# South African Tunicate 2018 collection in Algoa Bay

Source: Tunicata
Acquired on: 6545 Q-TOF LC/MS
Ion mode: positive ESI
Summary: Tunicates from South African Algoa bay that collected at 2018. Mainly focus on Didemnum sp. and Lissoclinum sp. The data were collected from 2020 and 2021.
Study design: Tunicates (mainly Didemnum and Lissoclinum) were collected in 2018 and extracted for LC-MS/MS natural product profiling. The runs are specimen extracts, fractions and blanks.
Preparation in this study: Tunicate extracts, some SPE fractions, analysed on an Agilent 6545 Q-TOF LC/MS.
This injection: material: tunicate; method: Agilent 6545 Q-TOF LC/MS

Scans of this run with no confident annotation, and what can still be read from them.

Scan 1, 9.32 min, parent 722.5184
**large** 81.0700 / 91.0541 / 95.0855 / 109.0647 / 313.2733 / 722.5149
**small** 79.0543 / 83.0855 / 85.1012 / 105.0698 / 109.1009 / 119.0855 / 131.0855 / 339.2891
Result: Small ions: 131.0855 C10H11+, 119.0855 C9H11+, 109.1009 C8H13+, 105.0698 C8H9+, 95.0855 C7H11+, 91.0541 C7H7+, 85.1012 C6H13+, 83.0855 C6H11+, 81.0700 C6H9+, 79.0543 C6H7+. Candidate ion formulas, none certain: C41H72NO9+ 0.37.

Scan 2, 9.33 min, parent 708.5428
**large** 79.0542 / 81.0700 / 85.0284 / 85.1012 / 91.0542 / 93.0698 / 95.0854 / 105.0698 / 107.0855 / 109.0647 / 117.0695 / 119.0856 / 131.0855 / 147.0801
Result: Likely formula C41H75NO9 ([M+H-H2O]+, ion C41H74NO8+). This scan alone may not settle the call. Estimated probability 0.80.
Peak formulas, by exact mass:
  m/z 147.0801 C10H11O+
  m/z 131.0855 C10H11+
  m/z 119.0856 C9H11+
  m/z 117.0695 C9H9+
  m/z 109.0647 C7H9O+
  m/z 107.0855 C8H11+
  m/z 105.0698 C8H9+
  m/z 95.0854 C7H11+
  m/z 93.0698 C7H9+
  m/z 91.0542 C7H7+
  m/z 85.1012 C6H13+
  m/z 85.0284 C4H5O2+
  m/z 81.0700 C6H9+
  m/z 79.0542 C6H7+

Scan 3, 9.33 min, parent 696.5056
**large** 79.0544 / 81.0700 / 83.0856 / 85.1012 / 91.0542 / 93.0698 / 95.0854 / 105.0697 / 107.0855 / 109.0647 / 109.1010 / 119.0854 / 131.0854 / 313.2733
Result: Small ions: 131.0854 C10H11+, 119.0854 C9H11+, 109.1010 C8H13+, 107.0855 C8H11+, 105.0697 C8H9+, 95.0854 C7H11+, 93.0698 C7H9+, 91.0542 C7H7+, 85.1012 C6H13+, 83.0856 C6H11+, 81.0700 C6H9+, 79.0544 C6H7+. Candidate ion formulas, none certain: C39H70NO9+ 0.37.

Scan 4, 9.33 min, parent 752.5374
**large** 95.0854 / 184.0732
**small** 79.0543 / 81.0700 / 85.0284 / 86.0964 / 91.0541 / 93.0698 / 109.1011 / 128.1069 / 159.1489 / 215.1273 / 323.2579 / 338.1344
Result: Small ions: 109.1011 C8H13+, 95.0854 C7H11+, 93.0698 C7H9+, 91.0541 C7H7+, 86.0964 C5H12N+, 85.0284 C4H5O2+, 81.0700 C6H9+, 79.0543 C6H7+.

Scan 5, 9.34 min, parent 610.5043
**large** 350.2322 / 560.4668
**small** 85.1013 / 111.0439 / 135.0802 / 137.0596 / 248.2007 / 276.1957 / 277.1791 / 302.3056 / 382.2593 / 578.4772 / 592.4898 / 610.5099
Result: Ion formula probably C36H68NO6+. This scan alone may not settle the call. Much of the strong signal is not assigned to this ion.

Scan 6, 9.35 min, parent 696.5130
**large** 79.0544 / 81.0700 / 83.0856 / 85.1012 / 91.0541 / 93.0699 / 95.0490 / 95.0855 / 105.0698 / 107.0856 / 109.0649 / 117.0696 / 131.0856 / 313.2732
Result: Small ions: 131.0856 C10H11+, 117.0696 C9H9+, 107.0856 C8H11+, 105.0698 C8H9+, 95.0855 C7H11+, 93.0699 C7H9+, 91.0541 C7H7+, 85.1012 C6H13+, 83.0856 C6H11+, 81.0700 C6H9+, 79.0544 C6H7+.

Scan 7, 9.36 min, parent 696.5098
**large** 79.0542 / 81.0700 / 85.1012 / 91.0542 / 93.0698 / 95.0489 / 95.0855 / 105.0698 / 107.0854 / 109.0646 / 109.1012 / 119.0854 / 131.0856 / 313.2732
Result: Small ions: 131.0856 C10H11+, 119.0854 C9H11+, 109.1012 C8H13+, 107.0854 C8H11+, 105.0698 C8H9+, 95.0855 C7H11+, 93.0698 C7H9+, 91.0542 C7H7+, 85.1012 C6H13+, 81.0700 C6H9+, 79.0542 C6H7+.

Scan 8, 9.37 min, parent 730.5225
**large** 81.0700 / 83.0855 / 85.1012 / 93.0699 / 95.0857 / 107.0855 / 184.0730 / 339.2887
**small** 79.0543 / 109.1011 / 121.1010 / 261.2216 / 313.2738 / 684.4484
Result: Small ions: 121.1010 C9H13+, 109.1011 C8H13+, 107.0855 C8H11+, 95.0857 C7H11+, 93.0699 C7H9+, 85.1012 C6H13+, 83.0855 C6H11+, 81.0700 C6H9+, 79.0543 C6H7+. Candidate ion formulas, none certain: C43H72NO8+ 0.21.

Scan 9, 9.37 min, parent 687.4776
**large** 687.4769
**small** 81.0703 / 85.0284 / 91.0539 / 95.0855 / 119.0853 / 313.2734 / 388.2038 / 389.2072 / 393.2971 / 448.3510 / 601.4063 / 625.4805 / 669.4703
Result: Small ions: 119.0853 C9H11+, 95.0855 C7H11+, 91.0539 C7H7+, 85.0284 C4H5O2+, 81.0703 C6H9+.

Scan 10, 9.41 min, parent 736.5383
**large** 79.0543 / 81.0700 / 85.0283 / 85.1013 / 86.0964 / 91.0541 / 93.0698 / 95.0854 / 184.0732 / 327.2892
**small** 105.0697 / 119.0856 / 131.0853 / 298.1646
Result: Small ions: 131.0853 C10H11+, 119.0856 C9H11+, 105.0697 C8H9+, 95.0854 C7H11+, 93.0698 C7H9+, 91.0541 C7H7+, 86.0964 C5H12N+, 85.1013 C6H13+, 85.0283 C4H5O2+, 81.0700 C6H9+, 79.0543 C6H7+.

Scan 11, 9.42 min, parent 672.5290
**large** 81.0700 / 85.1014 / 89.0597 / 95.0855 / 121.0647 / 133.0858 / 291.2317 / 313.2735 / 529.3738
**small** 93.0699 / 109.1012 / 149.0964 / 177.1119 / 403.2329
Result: Ion formula probably C34H74NO11+. This spectrum alone may not be enough to confirm it. Estimated probability 0.62.
Structure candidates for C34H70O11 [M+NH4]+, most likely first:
  CCCCCCCCCCCCCCOCCOCCOCCOCCOCCOCCOCCOCCOCCOCCO: 0.21
  other: 0.79
Peak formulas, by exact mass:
  m/z 313.2735 C19H37O3+
  m/z 291.2317 C19H31O2+
  m/z 177.1119 C8H17O4+
  m/z 149.0964 C10H13O+
  m/z 133.0858 C6H13O3+
  m/z 121.0647 C8H9O+
  m/z 109.1012 C8H13+
  m/z 95.0855 C7H11+
  m/z 93.0699 C7H9+
  m/z 89.0597 C4H9O2+
  m/z 85.1014 C6H13+
  m/z 81.0700 C6H9+

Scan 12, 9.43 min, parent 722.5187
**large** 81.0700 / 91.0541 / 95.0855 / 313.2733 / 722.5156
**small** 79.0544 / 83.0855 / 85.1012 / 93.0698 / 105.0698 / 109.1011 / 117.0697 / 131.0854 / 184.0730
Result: Small ions: 131.0854 C10H11+, 117.0697 C9H9+, 109.1011 C8H13+, 105.0698 C8H9+, 95.0855 C7H11+, 93.0698 C7H9+, 91.0541 C7H7+, 85.1012 C6H13+, 83.0855 C6H11+, 81.0700 C6H9+, 79.0544 C6H7+. Candidate ion formulas, none certain: C41H72NO9+ 0.38.

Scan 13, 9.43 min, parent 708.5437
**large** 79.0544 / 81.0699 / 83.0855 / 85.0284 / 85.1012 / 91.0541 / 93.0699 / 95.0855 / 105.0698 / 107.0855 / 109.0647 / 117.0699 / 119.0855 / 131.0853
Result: Small ions: 131.0853 C10H11+, 119.0855 C9H11+, 117.0699 C9H9+, 107.0855 C8H11+, 105.0698 C8H9+, 95.0855 C7H11+, 93.0699 C7H9+, 91.0541 C7H7+, 85.1012 C6H13+, 85.0284 C4H5O2+, 83.0855 C6H11+, 81.0699 C6H9+, 79.0544 C6H7+. Candidate ion formulas, none certain: C41H74NO8+ 0.25.

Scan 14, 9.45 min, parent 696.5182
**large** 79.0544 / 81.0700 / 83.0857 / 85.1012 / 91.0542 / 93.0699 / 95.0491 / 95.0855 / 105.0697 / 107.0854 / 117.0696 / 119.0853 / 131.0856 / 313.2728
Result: Small ions: 131.0856 C10H11+, 119.0853 C9H11+, 117.0696 C9H9+, 107.0854 C8H11+, 105.0697 C8H9+, 95.0855 C7H11+, 93.0699 C7H9+, 91.0542 C7H7+, 85.1012 C6H13+, 83.0857 C6H11+, 81.0700 C6H9+, 79.0544 C6H7+. Candidate ion formulas, none certain: C43H70NO6+ 0.34.

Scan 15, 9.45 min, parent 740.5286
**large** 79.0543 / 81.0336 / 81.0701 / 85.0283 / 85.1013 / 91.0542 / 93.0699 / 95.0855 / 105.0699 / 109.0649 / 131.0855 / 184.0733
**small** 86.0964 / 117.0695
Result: Small ions: 131.0855 C10H11+, 117.0695 C9H9+, 105.0699 C8H9+, 95.0855 C7H11+, 93.0699 C7H9+, 91.0542 C7H7+, 86.0964 C5H12N+, 85.1013 C6H13+, 85.0283 C4H5O2+, 81.0701 C6H9+, 79.0543 C6H7+.

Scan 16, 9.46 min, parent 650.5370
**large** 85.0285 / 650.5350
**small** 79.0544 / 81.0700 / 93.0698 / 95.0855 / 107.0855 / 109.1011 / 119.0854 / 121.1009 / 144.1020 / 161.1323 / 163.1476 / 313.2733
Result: Candidate ion formulas, none certain: C39H72NO6+ 0.87. If C39H72NO6+: peaks explained: 313.2733 C19H37O3+, 163.1476 C12H19+, 161.1323 C12H17+, 144.1020 C7H14NO2+, 121.1009 C9H13+, 119.0854 C9H11+, 109.1011 C8H13+, 107.0855 C8H11+, 95.0855 C7H11+, 93.0698 C7H9+, 85.0285 C4H5O2+, 81.0700 C6H9+, 79.0544 C6H7+.

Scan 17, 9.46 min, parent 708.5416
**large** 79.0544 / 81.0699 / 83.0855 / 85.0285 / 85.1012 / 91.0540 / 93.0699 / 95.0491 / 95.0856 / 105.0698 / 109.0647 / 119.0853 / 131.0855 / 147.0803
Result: Candidate ion formulas, none certain: C41H74NO8+ 0.55. The first would be C41H73NO8 as [M+H]+. If C41H74NO8+: main product ions: 147.0803 C10H11O+, 131.0855 C10H11+, 119.0853 C9H11+, 109.0647 C7H9O+, 105.0698 C8H9+, 95.0856 C7H11+, 95.0491 C6H7O+, 93.0699 C7H9+, 91.0540 C7H7+, 85.1012 C6H13+, 85.0285 C4H5O2+, 83.0855 C6H11+, 81.0699 C6H9+, 79.0544 C6H7+.

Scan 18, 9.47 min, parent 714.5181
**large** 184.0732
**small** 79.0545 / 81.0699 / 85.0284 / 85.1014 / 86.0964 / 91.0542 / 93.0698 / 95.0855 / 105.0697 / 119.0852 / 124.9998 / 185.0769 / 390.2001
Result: Small ions: 91.0542 C7H7+, 86.0964 C5H12N+.

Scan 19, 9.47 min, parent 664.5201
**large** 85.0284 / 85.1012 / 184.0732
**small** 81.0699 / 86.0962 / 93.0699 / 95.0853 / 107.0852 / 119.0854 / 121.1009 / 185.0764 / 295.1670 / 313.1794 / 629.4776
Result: Small ions: 121.1009 C9H13+, 119.0854 C9H11+, 107.0852 C8H11+, 95.0853 C7H11+, 93.0699 C7H9+, 86.0962 C5H12N+, 85.1012 C6H13+, 85.0284 C4H5O2+, 81.0699 C6H9+.

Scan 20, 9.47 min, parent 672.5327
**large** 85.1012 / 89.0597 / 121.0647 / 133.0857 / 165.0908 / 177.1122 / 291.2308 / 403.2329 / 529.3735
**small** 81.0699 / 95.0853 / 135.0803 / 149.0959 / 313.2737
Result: Small ions: 95.0853 C7H11+, 89.0597 C4H9O2+, 85.1012 C6H13+, 81.0699 C6H9+.

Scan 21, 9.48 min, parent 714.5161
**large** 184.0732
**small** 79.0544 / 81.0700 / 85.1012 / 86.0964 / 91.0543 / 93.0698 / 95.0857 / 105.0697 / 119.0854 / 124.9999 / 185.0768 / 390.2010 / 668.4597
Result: Small ions: 93.0698 C7H9+, 91.0543 C7H7+, 86.0964 C5H12N+, 81.0700 C6H9+, 79.0544 C6H7+.

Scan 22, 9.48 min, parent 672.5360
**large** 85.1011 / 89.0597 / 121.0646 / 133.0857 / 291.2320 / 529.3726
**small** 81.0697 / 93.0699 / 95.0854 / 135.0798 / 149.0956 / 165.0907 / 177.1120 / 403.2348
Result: [M+NH4]+ of C38H70O8; a weak lead is CCCCCCCCCCCCCCCCCCc1ccc(OCCOCCOCCOCCOCCOCCOCCO)cc1 or something close to it. This scan alone may not settle the call. Estimated probability 0.51.
Structure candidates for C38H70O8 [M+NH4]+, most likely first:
  CCCCCCCCCCCCCCCCCCc1ccc(OCCOCCOCCOCCOCCOCCOCCO)cc1: 0.18
  CCCCCCCCCOCCOCCOCCOCCOCCOCCOCCOc1ccc(CCCCCCCCC)cc1 (in silico): 0.03
  other: 0.79
Peak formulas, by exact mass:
  m/z 529.3726 C29H53O8+
  m/z 403.2348 C20H35O8+
  m/z 291.2320 C19H31O2+
  m/z 165.0907 C10H13O2+
  m/z 149.0956 C10H13O+
  m/z 135.0798 C9H11O+
  m/z 121.0646 C8H9O+
  m/z 95.0854 C7H11+
  m/z 93.0699 C7H9+
  m/z 85.1011 C6H13+
  m/z 81.0697 C6H9+

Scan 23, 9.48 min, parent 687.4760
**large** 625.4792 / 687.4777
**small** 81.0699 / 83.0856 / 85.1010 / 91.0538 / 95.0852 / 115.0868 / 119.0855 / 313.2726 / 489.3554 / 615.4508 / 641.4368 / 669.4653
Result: Precursor loses H2O to 669.4653, C2H6O to 641.4368. Small ions: 119.0855 C9H11+, 115.0868 C5H11N2O+, 95.0852 C7H11+, 91.0538 C7H7+, 85.1010 C6H13+, 83.0856 C6H11+, 81.0699 C6H9+.

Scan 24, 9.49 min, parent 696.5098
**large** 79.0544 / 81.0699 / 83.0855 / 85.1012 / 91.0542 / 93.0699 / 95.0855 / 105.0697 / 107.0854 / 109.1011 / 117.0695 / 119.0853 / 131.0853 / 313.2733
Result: Small ions: 131.0853 C10H11+, 119.0853 C9H11+, 117.0695 C9H9+, 109.1011 C8H13+, 107.0854 C8H11+, 105.0697 C8H9+, 95.0855 C7H11+, 93.0699 C7H9+, 91.0542 C7H7+, 85.1012 C6H13+, 83.0855 C6H11+, 81.0699 C6H9+, 79.0544 C6H7+.

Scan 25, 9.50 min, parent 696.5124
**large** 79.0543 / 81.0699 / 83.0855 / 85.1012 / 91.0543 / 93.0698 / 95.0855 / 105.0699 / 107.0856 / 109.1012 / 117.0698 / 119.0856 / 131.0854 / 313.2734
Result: Small ions: 131.0854 C10H11+, 119.0856 C9H11+, 117.0698 C9H9+, 109.1012 C8H13+, 107.0856 C8H11+, 105.0699 C8H9+, 95.0855 C7H11+, 93.0698 C7H9+, 91.0543 C7H7+, 85.1012 C6H13+, 83.0855 C6H11+, 81.0699 C6H9+, 79.0543 C6H7+.

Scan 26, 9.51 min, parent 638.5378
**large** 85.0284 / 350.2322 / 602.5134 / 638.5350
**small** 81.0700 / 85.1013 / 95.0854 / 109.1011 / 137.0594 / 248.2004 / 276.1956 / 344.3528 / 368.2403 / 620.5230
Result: Ion formula probably C38H72NO6+. Estimated probability 0.65.
Peak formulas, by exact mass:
  m/z 638.5350 C38H72NO6+ precursor
  m/z 620.5230 C38H70NO5+ (loss of H2O)
  m/z 602.5134 C38H68NO4+ (loss of 2 H2O)
  m/z 350.2322 C20H32NO4+
  m/z 344.3528 C21H46NO2+
  m/z 276.1956 C17H26NO2+
  m/z 137.0594 C8H9O2+
  m/z 109.1011 C8H13+
  m/z 95.0854 C7H11+
  m/z 85.0284 C4H5O2+
  m/z 81.0700 C6H9+

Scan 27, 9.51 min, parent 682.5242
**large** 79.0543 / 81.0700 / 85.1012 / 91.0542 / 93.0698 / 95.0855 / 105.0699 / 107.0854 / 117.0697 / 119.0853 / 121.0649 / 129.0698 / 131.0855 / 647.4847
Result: Precursor loses H2O + NH3 to 647.4847. Candidate ion formulas, none certain: C39H72NO8+ 0.56. If C39H72NO8+: fragments: 647.4847 C39H67O7+, 131.0855 C10H11+, 129.0698 C10H9+, 121.0649 C8H9O+, 119.0853 C9H11+, 117.0697 C9H9+, 107.0854 C8H11+, 105.0699 C8H9+, 95.0855 C7H11+, 93.0698 C7H9+, 91.0542 C7H7+, 85.1012 C6H13+, 81.0700 C6H9+, 79.0543 C6H7+.

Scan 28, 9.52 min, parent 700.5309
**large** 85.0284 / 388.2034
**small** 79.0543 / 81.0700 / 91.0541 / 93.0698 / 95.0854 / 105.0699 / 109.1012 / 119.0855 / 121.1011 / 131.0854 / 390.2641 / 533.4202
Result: Small ions: 131.0854 C10H11+, 121.1011 C9H13+, 119.0855 C9H11+, 109.1012 C8H13+, 105.0699 C8H9+, 95.0854 C7H11+, 93.0698 C7H9+, 91.0541 C7H7+, 85.0284 C4H5O2+, 81.0700 C6H9+, 79.0543 C6H7+. Candidate ion formulas, none certain: C46H70NO4+ 0.14.

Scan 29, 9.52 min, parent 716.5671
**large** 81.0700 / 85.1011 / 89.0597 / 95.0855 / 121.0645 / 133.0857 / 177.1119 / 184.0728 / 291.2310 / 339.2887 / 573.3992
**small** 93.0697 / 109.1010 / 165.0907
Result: Likely formula C40H74O9 ([M+NH4]+, ion C40H78NO9+). Estimated probability 0.87.
Structure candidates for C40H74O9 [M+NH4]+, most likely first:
  CCCCCCCCCCCCCCCCCCc1ccc(OCCOCCOCCOCCOCCOCCOCCOCCO)cc1: 0.24
  CCCCCCCCCOCCOCCOCCOCCOCCOCCOCCOCCOc1ccc(CCCCCCCCC)cc1 (in silico): 0.05
  other: 0.71
Peak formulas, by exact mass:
  m/z 573.3992 C31H57O9+
  m/z 339.2887 C21H39O3+
  m/z 291.2310 C19H31O2+
  m/z 165.0907 C10H13O2+
  m/z 121.0645 C8H9O+
  m/z 109.1010 C8H13+
  m/z 95.0855 C7H11+
  m/z 93.0697 C7H9+
  m/z 85.1011 C6H13+
  m/z 81.0700 C6H9+
